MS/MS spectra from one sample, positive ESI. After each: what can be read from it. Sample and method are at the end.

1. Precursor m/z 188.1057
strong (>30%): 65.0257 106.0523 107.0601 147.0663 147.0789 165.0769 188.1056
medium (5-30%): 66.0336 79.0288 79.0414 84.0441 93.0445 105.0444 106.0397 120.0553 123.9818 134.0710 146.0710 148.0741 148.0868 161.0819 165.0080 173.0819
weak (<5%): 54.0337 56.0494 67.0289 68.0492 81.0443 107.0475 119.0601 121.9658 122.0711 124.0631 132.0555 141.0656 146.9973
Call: Small ions: 173.0819 C9H9N4+, 161.0819 C8H9N4+, 148.0868 C8H10N3+, 147.0663 C7H7N4+, 146.0710 C8H8N3+, 134.0710 C7H8N3+, 120.0553 C6H6N3+, 84.0441 C4H6NO+, 66.0336 C4H4N+. Retention time: 11.6 min.

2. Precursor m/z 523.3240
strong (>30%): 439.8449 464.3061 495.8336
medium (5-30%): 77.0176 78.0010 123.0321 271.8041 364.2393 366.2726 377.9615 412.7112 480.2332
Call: Ion formula C27H48NaO8+; adduct and structure open. This scan alone may not settle the call. Much of the strong signal is not assigned to this ion. Retention time: 11.6 min.

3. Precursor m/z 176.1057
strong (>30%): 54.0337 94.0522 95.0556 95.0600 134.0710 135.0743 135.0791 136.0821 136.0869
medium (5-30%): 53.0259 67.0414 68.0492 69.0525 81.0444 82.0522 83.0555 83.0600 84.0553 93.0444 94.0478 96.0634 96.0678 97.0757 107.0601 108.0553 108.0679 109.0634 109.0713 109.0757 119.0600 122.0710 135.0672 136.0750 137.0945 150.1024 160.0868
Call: Small ions: 160.0868 C9H10N3+, 136.0869 C7H10N3+, 134.0710 C7H8N3+, 122.0710 C6H8N3+, 119.0600 C7H7N2+, 109.0757 C6H9N2+, 108.0553 C5H6N3+, 107.0601 C6H7N2+, 68.0492 C4H6N+, 54.0337 C3H4N+. Retention time: 12.5 min.

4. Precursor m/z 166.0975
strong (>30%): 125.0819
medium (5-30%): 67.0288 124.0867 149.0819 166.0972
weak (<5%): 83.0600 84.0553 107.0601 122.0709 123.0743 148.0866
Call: Tentative composition C8H12N3O+. The call may need more than this one scan. Much of the strong signal is not assigned to this ion. Retention time: 12.4 min.

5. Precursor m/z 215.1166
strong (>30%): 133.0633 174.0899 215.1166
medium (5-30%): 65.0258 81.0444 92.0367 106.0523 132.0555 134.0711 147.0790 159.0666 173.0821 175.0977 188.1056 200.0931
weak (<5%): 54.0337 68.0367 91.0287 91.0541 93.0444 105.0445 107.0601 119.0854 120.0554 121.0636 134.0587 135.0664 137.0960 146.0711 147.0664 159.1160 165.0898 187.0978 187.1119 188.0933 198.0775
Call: Losses from the precursor: HCN to 188.1056. Small ions: 173.0821 C9H9N4+, 159.0666 C8H7N4+, 81.0444 C4H5N2+. Retention time: 12.4 min.

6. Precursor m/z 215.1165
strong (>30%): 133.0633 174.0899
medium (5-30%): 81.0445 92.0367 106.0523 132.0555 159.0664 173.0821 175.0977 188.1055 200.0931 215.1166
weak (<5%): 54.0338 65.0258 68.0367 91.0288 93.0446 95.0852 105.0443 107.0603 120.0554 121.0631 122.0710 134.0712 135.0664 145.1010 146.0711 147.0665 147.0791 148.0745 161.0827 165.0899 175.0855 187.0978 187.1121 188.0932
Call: Losses from the precursor: HCN to 188.1055. Small ions: 173.0821 C9H9N4+, 159.0664 C8H7N4+, 81.0445 C4H5N2+. Retention time: 12.0 min.

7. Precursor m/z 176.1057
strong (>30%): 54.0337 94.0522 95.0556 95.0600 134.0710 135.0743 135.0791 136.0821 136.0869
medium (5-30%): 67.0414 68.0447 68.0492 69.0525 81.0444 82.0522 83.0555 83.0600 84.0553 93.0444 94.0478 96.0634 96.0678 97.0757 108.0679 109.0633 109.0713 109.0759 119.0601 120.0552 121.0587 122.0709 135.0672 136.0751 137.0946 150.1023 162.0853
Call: Small ions: 136.0869 C7H10N3+, 134.0710 C7H8N3+, 122.0709 C6H8N3+, 120.0552 C6H6N3+, 119.0601 C7H7N2+, 109.0759 C6H9N2+, 68.0492 C4H6N+, 54.0337 C3H4N+. Retention time: 11.5 min.

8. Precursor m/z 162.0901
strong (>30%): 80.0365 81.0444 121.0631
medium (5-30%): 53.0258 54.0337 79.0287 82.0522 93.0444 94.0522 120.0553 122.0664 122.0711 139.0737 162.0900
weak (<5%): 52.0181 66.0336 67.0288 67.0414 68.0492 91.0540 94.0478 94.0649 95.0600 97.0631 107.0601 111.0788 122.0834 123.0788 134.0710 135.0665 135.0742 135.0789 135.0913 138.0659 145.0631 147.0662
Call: Small ions: 122.0711 C6H8N3+, 120.0553 C6H6N3+, 93.0444 C5H5N2+, 54.0337 C3H4N+. Retention time: 11.8 min.

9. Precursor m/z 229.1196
strong (>30%): 106.0397 [C5H4N3+ (loss of C6H9N3)] 147.0662 [C7H7N4+ (loss of C4H6N2)] 187.0976 [C10H11N4+ (loss of CH2N2)] 188.0928 [C9H10N5+ (loss of C2H3N)] 188.1053 [C10H12N4+•] 229.1199 [C11H13N6+ precursor]
medium (5-30%): 65.0258 67.0289 [C3H3N2+ (loss of C8H10N4)] 106.0523 [C6H6N2+•] 122.0710 [C6H8N3+ (loss of C5H5N3)] 146.0711 [C8H8N3+ (loss of C3H5N3)] 147.0788 [C8H9N3+•] 161.0821 [C8H9N4+ (loss of C3H4N2)] 165.0895 173.0818 [C9H9N4+ (loss of C2H4N2)] 206.1033 212.0927 [C11H10N5+ (loss of NH3)]
weak (<5%): 81.0445 91.0541 94.0648 109.1006 120.0554 [C6H6N3+ (loss of C5H7N3)] 124.0630 133.1010 136.0869 143.0852 148.0868 149.0820 162.0899 165.0764 171.0658 186.0772 189.1003 199.7655 202.1081 214.1086
Call: Tentative composition C11H13N6+. Retention time: 12.4 min.

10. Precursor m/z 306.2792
strong (>30%): 110.0596 [C6H8NO+ (loss of C14H28)] 306.2786 [C20H36NO+ precursor]
medium (5-30%): 124.0753 [C7H10NO+ (loss of C13H26)]
weak (<5%): 69.0696 71.0852 [C5H11+] 81.0695 85.1008 96.0806 109.1007 123.0675
Call: Tentatively 4-(tetradecylamino)phenol, CCCCCCCCCCCCCCNc1ccc(O)cc1 or a related isomer (C20H35NO, [M+H]+). Retention time: 11.7 min.
Candidates for C20H35NO [M+H]+, with the chance of each: 4-(tetradecylamino)phenol, CCCCCCCCCCCCCCNc1ccc(O)cc1: 62%; CCCCCCCCCCCCCNc1ccc(OC)cc1: 9%; 4-(12-methyltridecylamino)phenol, CC(C)CCCCCCCCCCCNc1ccc(O)cc1: 8%; none of these: 21%

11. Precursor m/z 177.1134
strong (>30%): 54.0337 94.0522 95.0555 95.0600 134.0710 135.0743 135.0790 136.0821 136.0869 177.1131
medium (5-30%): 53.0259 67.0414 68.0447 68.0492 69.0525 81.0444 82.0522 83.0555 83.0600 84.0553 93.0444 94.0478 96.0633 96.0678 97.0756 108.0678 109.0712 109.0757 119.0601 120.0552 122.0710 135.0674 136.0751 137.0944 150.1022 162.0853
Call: Small ions: 150.1022 C8H12N3+, 136.0869 C7H10N3+, 134.0710 C7H8N3+, 122.0710 C6H8N3+, 120.0552 C6H6N3+, 119.0601 C7H7N2+, 109.0757 C6H9N2+, 97.0756 C5H9N2+, 95.0600 C5H7N2+, 93.0444 C5H5N2+, 84.0553 C3H6N3+, 83.0600 C4H7N2+, 81.0444 C4H5N2+, 68.0492 C4H6N+, 54.0337 C3H4N+. Retention time: 12.1 min.

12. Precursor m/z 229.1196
strong (>30%): 106.0396 [C5H4N3+ (loss of C6H9N3)] 147.0662 [C7H7N4+ (loss of C4H6N2)] 187.0974 [C10H11N4+ (loss of CH2N2)] 188.0928 [C9H10N5+ (loss of C2H3N)] 188.1052 [C10H12N4+•] 229.1197 [C11H13N6+ precursor]
medium (5-30%): 65.0257 [C4H3N+•] 67.0288 91.0540 [C7H7+ (loss of C4H6N6)] 106.0522 [C6H6N2+•] 120.0554 [C6H6N3+ (loss of C5H7N3)] 124.0628 147.0788 [C8H9N3+•] 149.0821 161.0819 [C8H9N4+ (loss of C3H4N2)] 165.0895 173.0820 [C9H9N4+ (loss of C2H4N2)] 202.1089 [C10H12N5+ (loss of HCN)] 206.1032 212.0930 [C11H10N5+ (loss of NH3)]
weak (<5%): 54.0336 [C3H4N+ (loss of C8H9N5)] 67.0540 81.0445 81.0697 109.1010 122.0709 [C6H8N3+ (loss of C5H5N3)] 133.1010 145.1009 146.0707 148.0867 151.1110 155.0849 159.0805 164.0819 189.1003 214.1083
Call: Tentative composition C11H13N6+. Retention time: 12.0 min.

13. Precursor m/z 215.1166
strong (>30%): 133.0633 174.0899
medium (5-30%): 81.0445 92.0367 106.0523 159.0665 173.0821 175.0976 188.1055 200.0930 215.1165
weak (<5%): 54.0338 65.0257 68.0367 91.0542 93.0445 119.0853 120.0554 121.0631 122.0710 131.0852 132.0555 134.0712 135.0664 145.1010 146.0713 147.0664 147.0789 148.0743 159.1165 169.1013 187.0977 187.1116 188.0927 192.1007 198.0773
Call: Losses from the precursor: HCN to 188.1055. Small ions: 173.0821 C9H9N4+, 159.0665 C8H7N4+, 81.0445 C4H5N2+. Retention time: 11.5 min.

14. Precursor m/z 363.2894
strong (>30%): 331.2629 [C22H35O2+ (loss of CH4O)]
medium (5-30%): 191.1427 [C13H19O+ (loss of C10H20O2)] 303.2680 [C21H35O+ (loss of C2H4O2)] 363.2890 [C23H39O3+ precursor]
weak (<5%): 67.0539 69.0696 81.0695 83.0852 90.9764 93.0696 95.0852 107.0852 109.1009 119.0852 121.1009 123.0800 123.1165 133.1008 135.0802 135.1166 137.0959 137.1322 145.1009 147.1166 149.0958 149.1322 158.9638 161.1321 163.1478 165.1272 175.1478 177.1270 179.1427 189.1634 285.2575 313.2525
Call: Ion C23H39O3+, likely [M+H]+ of C23H38O3; structure open. Retention time: 11.5 min.

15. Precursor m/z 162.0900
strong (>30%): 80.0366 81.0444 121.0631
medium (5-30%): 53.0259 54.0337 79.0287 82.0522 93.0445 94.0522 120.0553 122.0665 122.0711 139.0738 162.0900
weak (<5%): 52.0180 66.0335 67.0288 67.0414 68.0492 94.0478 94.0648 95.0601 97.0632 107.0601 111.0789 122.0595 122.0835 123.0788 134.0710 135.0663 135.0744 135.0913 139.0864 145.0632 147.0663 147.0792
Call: Small ions: 122.0711 C6H8N3+, 120.0553 C6H6N3+, 93.0445 C5H5N2+, 54.0337 C3H4N+. Retention time: 12.4 min.

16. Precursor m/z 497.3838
strong (>30%): 125.0957 [C8H13O+] 497.3832 [C29H53O6+ precursor]
medium (5-30%): 71.0852 [C5H11+] 81.0695 [C6H9+] 83.0851 [C6H11+] 85.1008 [C6H13+] 95.0851 [C7H11+] 97.1008 [C7H13+] 107.0851 [C8H11+] 109.1008 [C8H13+] 135.0800 [C9H11O+] 153.0906 [C9H13O2+] 203.1272 [C10H19O4+]
weak (<5%): 69.0696 [C5H9+] 79.0538 [C6H7+] 89.8727 93.0697 123.1164 [C9H15+] 132.8746 137.1322 [C10H17+] 153.0968 157.1219 [C9H17O2+] 171.1011 [C9H15O3+] 175.9187 182.9714 185.1169 [C10H17O3+] 239.2365 [C16H31O+] 266.2553 391.8375
Call: Tentative composition C29H53O6+. Retention time: 12.5 min.

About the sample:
Mass spectrometer: Orbitrap Fusion Lumos
Method: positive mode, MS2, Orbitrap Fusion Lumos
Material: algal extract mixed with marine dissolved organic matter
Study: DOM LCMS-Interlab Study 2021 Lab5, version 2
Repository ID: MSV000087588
